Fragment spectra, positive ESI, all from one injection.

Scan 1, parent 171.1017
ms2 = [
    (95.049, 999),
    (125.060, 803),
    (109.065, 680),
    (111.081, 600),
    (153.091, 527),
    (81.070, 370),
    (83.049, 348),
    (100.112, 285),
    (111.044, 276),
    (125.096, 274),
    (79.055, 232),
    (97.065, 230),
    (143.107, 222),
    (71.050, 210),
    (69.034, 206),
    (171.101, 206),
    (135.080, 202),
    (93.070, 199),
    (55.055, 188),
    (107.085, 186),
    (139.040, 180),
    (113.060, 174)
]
Losses from the precursor: H2O to 153.091, CH2O2 to 125.096, C2H6O to 125.060, C2H4O2 to 111.081. Fragments with one fitting formula: 153.091 C9H13O2+, 143.107 C8H15O2+, 125.096 C8H13O+, 125.060 C7H9O2+, 113.060 C6H9O2+, 111.081 C7H11O+, 111.044 C6H7O2+, 109.065 C7H9O+, 107.085 C8H11+, 97.065 C6H9O+, 95.049 C6H7O+, 93.070 C7H9+, 83.049 C5H7O+, 81.070 C6H9+, 79.055 C6H7+, 71.050 C4H7O+, 69.034 C4H5O+, 55.055 C4H7+. RT 25 s.

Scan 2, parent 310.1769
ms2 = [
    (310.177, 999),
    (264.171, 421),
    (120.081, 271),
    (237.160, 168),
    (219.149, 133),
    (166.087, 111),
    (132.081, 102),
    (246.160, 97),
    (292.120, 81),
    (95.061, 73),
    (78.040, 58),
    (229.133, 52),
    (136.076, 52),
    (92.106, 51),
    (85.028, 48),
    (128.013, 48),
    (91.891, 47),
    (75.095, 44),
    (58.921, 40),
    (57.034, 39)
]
Ion C15H24N3O4+, likely [M+H]+ of C15H23N3O4; structure open. RT 28 s.
Peak formulas, by exact mass: 57.034 C3H5O+; 85.028 C4H5O2+; 95.061 C5H7N2+; 120.081 C8H10N+; 132.081 C9H10N+; 136.076 C8H10NO+; 166.087 C9H12NO2+; 219.149 C13H19N2O+ loss of C2H5NO3; 229.133 C14H17N2O+ loss of CH7NO3; 237.160 C13H21N2O2+ loss of C2H3NO2; 246.160 C14H20N3O+ loss of CH2O2 + H2O; 264.171 C14H22N3O2+ loss of CH2O2; 310.177 precursor

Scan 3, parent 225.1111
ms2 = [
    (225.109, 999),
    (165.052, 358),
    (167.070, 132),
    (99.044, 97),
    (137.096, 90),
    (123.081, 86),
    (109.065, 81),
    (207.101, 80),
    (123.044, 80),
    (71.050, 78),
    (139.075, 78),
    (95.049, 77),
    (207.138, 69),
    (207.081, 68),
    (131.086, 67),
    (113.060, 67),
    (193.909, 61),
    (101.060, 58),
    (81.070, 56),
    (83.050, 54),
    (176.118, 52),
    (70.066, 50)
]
Losses from the precursor: H2O to 207.101. Fragments with one fitting formula: 139.075 C8H11O2+, 137.096 C9H13O+, 131.086 C10H11+, 123.044 C7H7O2+, 113.060 C6H9O2+, 109.065 C7H9O+, 101.060 C5H9O2+, 99.044 C5H7O2+, 95.049 C6H7O+, 81.070 C6H9+, 70.066 C4H8N+. RT 30 s.

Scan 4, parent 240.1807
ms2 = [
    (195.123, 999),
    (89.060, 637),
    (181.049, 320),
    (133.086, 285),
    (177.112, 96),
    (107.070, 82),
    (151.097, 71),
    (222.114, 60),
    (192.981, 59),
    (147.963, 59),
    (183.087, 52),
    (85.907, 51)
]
Likely 3,6,9,12-Tetraoxatetradecan-1-ol, CCOCCOCCOCCOCCO (C10H22O5, [M+NH4]+). RT 30 s.
Candidates for C10H22O5 [M+NH4]+, with the chance of each: 3,6,9,12-Tetraoxatetradecan-1-ol, CCOCCOCCOCCOCCO: 0.71; not listed: 0.29
Peak formulas, by exact mass: 89.060 C4H9O2+; 107.070 C4H11O3+ (piece *OCCOCCO); 151.097 C6H15O4+ (piece *OCCOCCOCCO); 177.112 C8H17O4+ loss of C2H9NO; 195.123 C8H19O5+ loss of C2H7N

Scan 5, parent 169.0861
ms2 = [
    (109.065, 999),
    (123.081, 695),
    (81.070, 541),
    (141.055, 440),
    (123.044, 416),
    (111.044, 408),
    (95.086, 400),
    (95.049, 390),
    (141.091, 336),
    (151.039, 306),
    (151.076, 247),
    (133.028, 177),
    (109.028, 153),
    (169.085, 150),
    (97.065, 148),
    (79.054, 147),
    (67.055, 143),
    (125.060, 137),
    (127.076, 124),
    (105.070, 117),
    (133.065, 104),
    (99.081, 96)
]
Composition C9H13O3+; not identified further. A better scan would help confirm this. RT 32 s.
Peak formulas, by exact mass: 67.055 C5H7+; 79.054 C6H7+ loss of C3H6O3; 81.070 C6H9+ loss of C3H4O3; 95.049 C6H7O+ loss of C3H6O2; 95.086 C7H11+ loss of C2H2O3; 97.065 C6H9O+ loss of C3H4O2; 99.081 C6H11O+ loss of C3H2O2; 105.070 C8H9+ loss of CH2O2 + H2O; 109.028 C6H5O2+ loss of C3H8O; 109.065 C7H9O+ loss of C2H4O2; 111.044 C6H7O2+ loss of C3H6O; 123.044 C7H7O2+ loss of C2H6O; 125.060 C7H9O2+ loss of C2H4O; 127.076 C7H11O2+ loss of C2H2O; 133.065 C9H9O+ loss of 2 H2O; 141.055 C7H9O3+ loss of C2H4; 141.091 C8H13O2+ loss of CO; 151.076 C9H11O2+ loss of H2O; 169.085 precursor

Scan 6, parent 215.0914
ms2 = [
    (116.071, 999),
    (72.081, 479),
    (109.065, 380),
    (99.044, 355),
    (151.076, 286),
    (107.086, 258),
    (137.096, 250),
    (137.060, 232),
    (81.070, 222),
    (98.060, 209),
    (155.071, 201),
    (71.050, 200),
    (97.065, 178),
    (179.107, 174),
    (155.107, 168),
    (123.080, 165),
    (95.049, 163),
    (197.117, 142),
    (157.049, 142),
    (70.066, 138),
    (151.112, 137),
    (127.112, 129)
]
Losses from the precursor: C2H4O2 to 155.071, CH2O2 + H2O to 151.076. Fragments with one fitting formula: 155.107 C9H15O2+, 155.071 C8H11O3+, 151.076 C9H11O2+, 137.096 C9H13O+, 137.060 C8H9O2+, 127.112 C8H15O+, 109.065 C7H9O+, 107.086 C8H11+, 99.044 C5H7O2+, 98.060 C5H8NO+, 97.065 C6H9O+, 95.049 C6H7O+, 81.070 C6H9+, 72.081 C4H10N+, 71.050 C4H7O+, 70.066 C4H8N+. RT 34 s.

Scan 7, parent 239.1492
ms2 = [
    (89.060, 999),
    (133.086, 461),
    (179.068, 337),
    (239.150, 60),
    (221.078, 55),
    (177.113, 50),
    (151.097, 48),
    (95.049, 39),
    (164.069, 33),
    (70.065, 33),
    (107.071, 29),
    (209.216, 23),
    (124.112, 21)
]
Likely pentaethylene glycol, OCCOCCOCCOCCOCCO (C10H22O6, [M+H]+). RT 34 s.
Candidates for C10H22O6 [M+H]+, with the chance of each: pentaethylene glycol, OCCOCCOCCOCCOCCO: 0.87; not listed: 0.13
Peak formulas, by exact mass: 89.060 C4H9O2+ (piece *CCOCCO); 133.086 C6H13O3+ (piece *CCOCCOCCO); 151.097 C6H15O4+ (piece *OCCOCCOCCO); 177.113 C8H17O4+ (piece *CCOCCOCCOCCO); 239.150 precursor

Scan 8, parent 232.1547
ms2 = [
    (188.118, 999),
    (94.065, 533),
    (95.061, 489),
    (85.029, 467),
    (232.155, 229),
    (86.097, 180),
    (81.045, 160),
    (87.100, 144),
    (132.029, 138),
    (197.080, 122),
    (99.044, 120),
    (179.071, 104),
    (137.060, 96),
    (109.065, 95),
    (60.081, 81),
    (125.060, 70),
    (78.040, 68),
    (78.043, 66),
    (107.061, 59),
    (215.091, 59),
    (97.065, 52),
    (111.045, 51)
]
Ion formula probably C11H22NO4+. Much of the strong signal is not assigned to this ion. RT 34 s.

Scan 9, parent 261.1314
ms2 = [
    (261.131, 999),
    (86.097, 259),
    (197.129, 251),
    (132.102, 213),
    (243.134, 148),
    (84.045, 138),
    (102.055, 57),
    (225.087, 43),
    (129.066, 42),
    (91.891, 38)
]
Fragments with one fitting formula: 132.102 C6H14NO2+, 129.066 C5H9N2O2+, 102.055 C4H8NO2+, 86.097 C5H12N+, 84.045 C4H6NO+. RT 36 s.

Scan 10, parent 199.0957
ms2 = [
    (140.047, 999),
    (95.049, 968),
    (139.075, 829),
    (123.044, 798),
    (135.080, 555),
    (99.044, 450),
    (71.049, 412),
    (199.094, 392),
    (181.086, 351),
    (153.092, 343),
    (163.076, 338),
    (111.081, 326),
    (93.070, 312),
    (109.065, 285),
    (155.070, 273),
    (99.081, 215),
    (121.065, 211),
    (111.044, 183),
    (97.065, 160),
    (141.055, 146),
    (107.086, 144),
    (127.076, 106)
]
Losses from the precursor: H2O to 181.086, 2 H2O to 163.076, C2H4O2 to 139.075, CH2O2 + H2O to 135.080. Fragments with one fitting formula: 155.070 C8H11O3+, 141.055 C7H9O3+, 139.075 C8H11O2+, 135.080 C9H11O+, 127.076 C7H11O2+, 123.044 C7H7O2+, 121.065 C8H9O+, 111.081 C7H11O+, 111.044 C6H7O2+, 109.065 C7H9O+, 107.086 C8H11+, 99.081 C6H11O+, 99.044 C5H7O2+, 97.065 C6H9O+, 95.049 C6H7O+, 93.070 C7H9+, 71.049 C4H7O+. RT 40 s.

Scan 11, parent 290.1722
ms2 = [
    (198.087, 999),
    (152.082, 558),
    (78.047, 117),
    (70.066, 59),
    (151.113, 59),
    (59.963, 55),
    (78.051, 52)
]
Fragments with one fitting formula: 70.066 C4H8N+. RT 43 s.

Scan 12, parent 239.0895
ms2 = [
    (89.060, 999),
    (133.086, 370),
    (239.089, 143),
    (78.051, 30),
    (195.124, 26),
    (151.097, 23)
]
Ion C10H16NaO5+, likely [M+Na]+ of C10H16O5; structure open. A better scan would help confirm this. RT 46 s.
Peak formulas, by exact mass: 89.060 C4H9O2+; 133.086 C6H13O3+; 239.089 precursor

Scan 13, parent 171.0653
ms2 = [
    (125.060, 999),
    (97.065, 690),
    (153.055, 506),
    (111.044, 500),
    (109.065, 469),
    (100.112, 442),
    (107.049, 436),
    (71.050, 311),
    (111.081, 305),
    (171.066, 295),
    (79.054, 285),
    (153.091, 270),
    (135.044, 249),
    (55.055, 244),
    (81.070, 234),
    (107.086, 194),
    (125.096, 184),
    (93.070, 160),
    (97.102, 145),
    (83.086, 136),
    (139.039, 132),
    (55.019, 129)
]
Ion C8H11O4+, likely [M+H]+ of C8H10O4; structure open. RT 50 s.
Candidates for C8H10O4 [M+H]+, with the chance of each: 3,4-dihydroxyphenylglycol, OCC(O)c1ccc(O)c(O)c1: 0.07; 1,6-dihydroxy-2-methylcyclohexa-2,4-dienecarboxylic acid, CC1=CC=CC(O)C1(O)C(=O)O: 0.03; not listed: 0.90
Peak formulas, by exact mass: 55.019 C3H3O+; 55.055 C4H7+; 71.050 C4H7O+; 79.054 C6H7+ loss of C2H4O4; 81.070 C6H9+ loss of C2H2O4; 83.086 C6H11+ loss of C2O4; 93.070 C7H9+ loss of CH2O4; 97.065 C6H9O+ loss of C2H2O3; 107.049 C7H7O+ loss of CH2O2 + H2O; 109.065 C7H9O+ loss of CH2O3; 111.044 C6H7O2+ loss of C2H4O2; 125.060 C7H9O2+ loss of CH2O2; 135.044 C8H7O2+ loss of 2 H2O; 139.039 C7H7O3+ loss of CH4O; 153.055 C8H9O3+ loss of H2O; 171.066 precursor

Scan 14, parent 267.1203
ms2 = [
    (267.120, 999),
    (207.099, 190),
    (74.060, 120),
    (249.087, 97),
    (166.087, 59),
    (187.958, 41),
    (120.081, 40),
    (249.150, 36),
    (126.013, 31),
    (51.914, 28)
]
Losses from the precursor: C2H4O2 to 207.099. Fragments with one fitting formula: 120.081 C8H10N+, 74.060 C3H8NO+. RT 51 s.

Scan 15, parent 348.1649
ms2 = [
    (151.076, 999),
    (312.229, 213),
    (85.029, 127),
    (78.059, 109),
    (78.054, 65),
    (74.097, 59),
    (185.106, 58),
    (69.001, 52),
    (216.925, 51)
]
Ion formula probably C15H26NO8+. A better scan would help confirm this. RT 56 s.
Candidates for C15H22O8 [M+NH4]+, with the chance of each: 1-(p-Hydroxyphenyl)propylene glycol 4'-glucoside, CC(O)C(O)c1ccc(OC2OC(CO)C(O)C(O)C2O)cc1: 0.12; not listed: 0.88
Peak formulas, by exact mass: 85.029 C4H5O2+; 151.076 C9H11O2+

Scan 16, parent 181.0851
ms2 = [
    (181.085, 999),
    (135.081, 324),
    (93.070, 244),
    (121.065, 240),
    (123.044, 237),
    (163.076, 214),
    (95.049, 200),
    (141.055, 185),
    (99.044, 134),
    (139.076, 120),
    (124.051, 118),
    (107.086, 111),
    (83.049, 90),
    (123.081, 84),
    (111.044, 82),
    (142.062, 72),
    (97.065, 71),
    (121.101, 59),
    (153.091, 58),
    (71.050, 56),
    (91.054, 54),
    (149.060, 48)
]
Ion formula probably C10H13O3+. RT 57 s.
Peak formulas, by exact mass: 71.050 C4H7O+; 83.049 C5H7O+ loss of C5H6O2; 91.054 C7H7+ loss of C3H6O3; 93.070 C7H9+ loss of C3H4O3; 95.049 C6H7O+ loss of C4H6O2; 97.065 C6H9O+ loss of C4H4O2; 99.044 C5H7O2+ loss of C5H6O; 107.086 C8H11+ loss of C2H2O3; 111.044 C6H7O2+ loss of C4H6O; 121.065 C8H9O+ loss of C2H4O2; 123.044 C7H7O2+ loss of C3H6O; 135.081 C9H11O+ loss of CH2O2; 139.076 C8H11O2+ loss of C2H2O; 141.055 C7H9O3+ loss of C3H4; 149.060 C9H9O2+ loss of CH4O; 153.091 C9H13O2+ loss of CO; 163.076 C10H11O2+ loss of H2O; 181.085 precursor

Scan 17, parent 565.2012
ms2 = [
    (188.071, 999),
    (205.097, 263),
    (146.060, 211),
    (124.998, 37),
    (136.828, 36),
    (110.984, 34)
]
Ranked ion formulas (unconfirmed): C30H33N2O7S+ (78% of fragment height). RT 58 s.

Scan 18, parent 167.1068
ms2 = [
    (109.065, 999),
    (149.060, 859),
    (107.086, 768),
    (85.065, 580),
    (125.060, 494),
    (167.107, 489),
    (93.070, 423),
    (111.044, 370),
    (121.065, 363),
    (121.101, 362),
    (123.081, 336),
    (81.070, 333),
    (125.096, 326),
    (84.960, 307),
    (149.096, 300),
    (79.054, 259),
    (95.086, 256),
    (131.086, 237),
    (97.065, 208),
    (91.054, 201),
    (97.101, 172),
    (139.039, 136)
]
Ion C10H15O2+, likely [M+H]+ of C10H14O2; structure open. RT 61 s.
Peak formulas, by exact mass: 79.054 C6H7+ loss of C4H8O2; 81.070 C6H9+ loss of C4H6O2; 85.065 C5H9O+ loss of C5H6O; 91.054 C7H7+ loss of C3H8O2; 93.070 C7H9+ loss of C3H6O2; 95.086 C7H11+ loss of C3H4O2; 97.065 C6H9O+ loss of C4H6O; 97.101 C7H13+ loss of C3H2O2; 107.086 C8H11+ loss of C2H4O2; 109.065 C7H9O+ loss of C3H6O; 111.044 C6H7O2+ loss of C4H8; 121.065 C8H9O+ loss of C2H6O; 121.101 C9H13+ loss of CH2O2; 125.060 C7H9O2+ loss of C3H6; 125.096 C8H13O+ loss of C2H2O; 131.086 C10H11+ loss of 2 H2O; 149.096 C10H13O+ loss of H2O; 167.107 precursor

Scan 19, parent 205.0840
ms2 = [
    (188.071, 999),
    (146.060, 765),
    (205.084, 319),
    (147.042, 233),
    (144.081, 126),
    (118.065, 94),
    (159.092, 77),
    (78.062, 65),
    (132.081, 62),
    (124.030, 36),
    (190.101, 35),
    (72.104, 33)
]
Ion formula probably C10H14NaO3+. This ion alone may not settle the call. Much of the strong signal is not assigned to this ion. RT 66 s.

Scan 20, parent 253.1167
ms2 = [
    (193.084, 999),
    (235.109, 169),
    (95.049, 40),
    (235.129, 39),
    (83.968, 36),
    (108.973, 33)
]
Ion formula probably C10H18N2NaO4+. A better scan would help confirm this. RT 67 s.
Peak formulas, by exact mass: 193.084 C9H14NaO3+ loss of CH4N2O

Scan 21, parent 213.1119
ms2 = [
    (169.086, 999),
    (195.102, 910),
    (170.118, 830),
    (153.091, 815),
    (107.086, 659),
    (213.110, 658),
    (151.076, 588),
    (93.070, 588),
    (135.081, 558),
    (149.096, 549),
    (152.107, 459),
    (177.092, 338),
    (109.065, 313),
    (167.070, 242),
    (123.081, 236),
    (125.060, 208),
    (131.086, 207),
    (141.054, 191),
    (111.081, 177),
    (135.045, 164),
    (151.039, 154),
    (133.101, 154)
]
Losses from the precursor: H2O to 195.102, 2 H2O to 177.092, C2H4O2 to 153.091, CH2O2 + H2O to 149.096. Fragments with one fitting formula: 169.086 C9H13O3+, 167.070 C9H11O3+, 153.091 C9H13O2+, 152.107 C9H14NO+, 151.076 C9H11O2+, 149.096 C10H13O+, 141.054 C7H9O3+, 135.081 C9H11O+, 133.101 C10H13+, 125.060 C7H9O2+, 111.081 C7H11O+, 109.065 C7H9O+, 107.086 C8H11+, 93.070 C7H9+. RT 73 s.

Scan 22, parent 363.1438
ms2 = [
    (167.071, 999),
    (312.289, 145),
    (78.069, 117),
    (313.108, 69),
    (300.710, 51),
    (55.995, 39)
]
Ion C19H23O7+, likely [M+H]+ of C19H22O7; structure open. RT 75 s.
Peak formulas, by exact mass: 167.071 C9H11O3+; 313.108 C18H17O5+ loss of CH6O2

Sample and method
Organism or sample type: Homo sapiens
MS platform: Q Exactive
This injection: material: skin swab
Study: Pharm vs Control Skin study
Tags: Skin, Metabolomics, Drugs
Repository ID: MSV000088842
